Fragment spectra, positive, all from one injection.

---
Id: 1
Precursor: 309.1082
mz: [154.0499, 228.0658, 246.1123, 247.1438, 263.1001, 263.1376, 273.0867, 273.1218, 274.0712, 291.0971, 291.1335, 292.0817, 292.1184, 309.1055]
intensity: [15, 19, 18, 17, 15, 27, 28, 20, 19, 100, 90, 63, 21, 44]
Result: Ion formula probably C14H17N2O6+. Estimated probability 0.89. Observed at 186 s.
Peak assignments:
154.0499 C7H8NO3+
228.0658 C13H10NO3+
273.0867 C14H13N2O4+
274.0712 C14H12NO5+
291.0971 C14H15N2O5+
292.0817 C14H14NO6+
309.1055 C14H17N2O6+ precursor

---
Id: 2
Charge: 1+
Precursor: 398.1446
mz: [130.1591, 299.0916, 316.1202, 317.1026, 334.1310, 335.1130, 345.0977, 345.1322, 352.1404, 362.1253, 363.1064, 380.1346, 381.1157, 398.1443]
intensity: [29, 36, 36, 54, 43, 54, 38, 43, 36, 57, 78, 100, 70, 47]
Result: Ion formula C18H24NO9+; adduct and structure open. Observed at 186 s.

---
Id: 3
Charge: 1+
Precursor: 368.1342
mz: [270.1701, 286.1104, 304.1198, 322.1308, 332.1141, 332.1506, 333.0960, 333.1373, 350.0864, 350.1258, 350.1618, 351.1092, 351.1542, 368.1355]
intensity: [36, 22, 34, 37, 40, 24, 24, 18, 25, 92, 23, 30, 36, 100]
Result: Ion formula probably C17H22NO8+. Observed at 186 s.

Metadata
Source given for the study: environmental samples
Acquired on: Q Exactive
Extract: solid phase extraction (PPL), methanol
Method: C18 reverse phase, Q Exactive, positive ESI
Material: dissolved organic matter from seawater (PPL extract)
Dataset: Lab ETNP 2017 and 2018
Keywords: DOM, marine metabolomes
